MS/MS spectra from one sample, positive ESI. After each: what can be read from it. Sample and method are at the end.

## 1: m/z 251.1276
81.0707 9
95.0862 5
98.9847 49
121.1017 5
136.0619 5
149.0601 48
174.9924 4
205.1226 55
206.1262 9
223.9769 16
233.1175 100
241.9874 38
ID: By mass alone: 121.1017 C9H13+, 95.0862 C7H11+, 81.0707 C6H9+. Formula: undetermined. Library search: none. Retention 40.6 min.

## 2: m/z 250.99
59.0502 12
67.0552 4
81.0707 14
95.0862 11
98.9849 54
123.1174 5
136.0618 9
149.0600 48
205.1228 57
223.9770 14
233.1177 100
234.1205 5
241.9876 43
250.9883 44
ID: Reads as inorganic or metal-containing ion. This scan alone may not settle the call. Retention 40.6 min.

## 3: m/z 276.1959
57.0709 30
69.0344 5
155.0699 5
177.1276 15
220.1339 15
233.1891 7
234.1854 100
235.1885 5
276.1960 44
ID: By mass alone: 57.0709 C4H9+. Formula: undetermined. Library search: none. Retention 40.7 min.

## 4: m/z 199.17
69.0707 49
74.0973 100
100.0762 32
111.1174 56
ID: By mass alone: 111.1174 C8H15+, 69.0707 C5H9+. Formula: undetermined. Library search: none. Retention 40.7 min.

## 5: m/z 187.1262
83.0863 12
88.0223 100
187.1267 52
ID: By mass alone: 83.0863 C6H11+. Formula: undetermined. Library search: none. Retention 40.7 min.

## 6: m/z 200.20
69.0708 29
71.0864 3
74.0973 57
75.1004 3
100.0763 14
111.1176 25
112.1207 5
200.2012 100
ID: By mass alone: 111.1176 C8H15+, 100.0763 C5H10NO+, 74.0973 C4H12N+, 71.0864 C5H11+, 69.0708 C5H9+. Formula: undetermined. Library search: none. Retention 40.7 min.

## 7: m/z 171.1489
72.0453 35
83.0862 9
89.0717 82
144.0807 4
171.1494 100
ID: By mass alone: 89.0717 C3H9N2O+, 83.0862 C6H11+, 72.0453 C3H6NO+. Formula: undetermined. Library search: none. Retention 40.8 min.

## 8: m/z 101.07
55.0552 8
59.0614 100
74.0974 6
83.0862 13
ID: By mass alone: 59.0614 C2H7N2+, 55.0552 C4H7+. Formula: undetermined. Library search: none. Retention 40.9 min.

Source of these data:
Source: Microbacterium_sp
Mass spectrometer: Q Exactive
Preparation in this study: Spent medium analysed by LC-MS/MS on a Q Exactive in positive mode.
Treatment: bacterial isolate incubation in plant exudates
Strain: URHA0036
Method: Q Exactive, positive mode, LC-MS/MS
Material: spent medium
Study: Avena isolates exudates uptake
Tags: Avena, isolates, exudates, uptake
Repository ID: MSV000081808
